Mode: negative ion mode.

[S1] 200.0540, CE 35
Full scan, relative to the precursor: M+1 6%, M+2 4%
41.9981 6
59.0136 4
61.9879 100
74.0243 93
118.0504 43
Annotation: Ion formula probably C6H11NNaO5-. This ion alone may not settle the call. Elutes at 500 s.
Peak formulas, by exact mass: 118.0504 = C4H8NO3- loss of C2H3NaO2; 74.0243 = C2H4NO2-; 59.0136 = C2H3O2-; 41.9981 = CNO-

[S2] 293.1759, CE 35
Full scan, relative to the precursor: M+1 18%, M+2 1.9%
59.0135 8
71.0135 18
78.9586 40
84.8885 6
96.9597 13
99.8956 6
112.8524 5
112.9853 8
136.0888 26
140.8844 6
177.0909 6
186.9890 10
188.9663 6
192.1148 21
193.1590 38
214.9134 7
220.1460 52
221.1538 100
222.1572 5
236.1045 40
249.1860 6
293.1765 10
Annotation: Ion C17H25O4-, likely [M-H]- of C17H26O4; structure open. Elutes at 717 s.
Peak formulas, by exact mass: 293.1765 = precursor; 236.1045 = C13H16O4-•; 221.1538 = C14H21O2- loss of C3H4O2; 220.1460 = C14H20O2-•; 193.1590 = C13H21O-; 192.1148 = C12H16O2-•; 177.0909 = C11H13O2-; 136.0888 = C9H12O-•; 71.0135 = C3H3O2-; 59.0135 = C2H3O2-

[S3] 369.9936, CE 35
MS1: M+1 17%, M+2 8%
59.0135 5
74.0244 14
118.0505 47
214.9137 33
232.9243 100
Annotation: By mass alone: 118.0505 C4H8NO3-, 74.0244 C2H4NO2-. Formula candidates: C9H13N3O7PS2- (score 0.30, explains 61%). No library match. Elutes at 491 s.

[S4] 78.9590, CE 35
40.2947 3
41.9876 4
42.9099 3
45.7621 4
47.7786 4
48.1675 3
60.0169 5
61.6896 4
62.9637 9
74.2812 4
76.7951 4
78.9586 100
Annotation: Likely inorganic or metal-containing ion. Elutes at 540 s.

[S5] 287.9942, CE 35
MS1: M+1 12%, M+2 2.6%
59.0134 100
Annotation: By mass alone: 59.0134 C2H3O2-. Formula candidates: C8H8N3O5P2- (score 0.35, explains 92%). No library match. Elutes at 509 s.

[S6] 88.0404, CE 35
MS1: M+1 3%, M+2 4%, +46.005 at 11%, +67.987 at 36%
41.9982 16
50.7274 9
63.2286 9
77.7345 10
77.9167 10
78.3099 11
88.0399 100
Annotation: Ion formula C3H6NO2-; adduct and structure open. A better scan would help confirm this. Elutes at 505 s.

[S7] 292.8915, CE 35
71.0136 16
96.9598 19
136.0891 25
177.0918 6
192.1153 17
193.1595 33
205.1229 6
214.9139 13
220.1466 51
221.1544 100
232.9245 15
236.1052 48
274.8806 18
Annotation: By mass alone: 71.0136 C3H3O2-. Formula: undetermined. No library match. The spectrum may be mixed. Elutes at 839 s.

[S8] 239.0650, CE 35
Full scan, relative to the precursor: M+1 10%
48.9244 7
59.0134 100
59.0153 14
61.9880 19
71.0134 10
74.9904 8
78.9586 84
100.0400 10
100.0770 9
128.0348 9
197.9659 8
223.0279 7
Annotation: Ion formula probably C8H12N2NaO5-. Class: Carboxylic acids and derivatives. This ion alone may not settle the call. Elutes at 543 s.
Peak formulas, by exact mass: 128.0348 = C5H6NO3-; 100.0770 = C5H10NO-; 100.0400 = C4H6NO2-; 71.0134 = C3H3O2-; 59.0134 = C2H3O2-

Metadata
Organism or sample type: Homo sapiens
Mass spectrometer: Thermo Orbitrap Fusion Lumos Tribrid
Sample metadata: material: bone marrow serum; method: HILIC negative; clinical group: leukemia, long-term responder to CD19 CAR T therapy; treatment: CD19 CAR T cell therapy; time: day 28 after CAR T infusion; sample source: Bone marrow serum
Title: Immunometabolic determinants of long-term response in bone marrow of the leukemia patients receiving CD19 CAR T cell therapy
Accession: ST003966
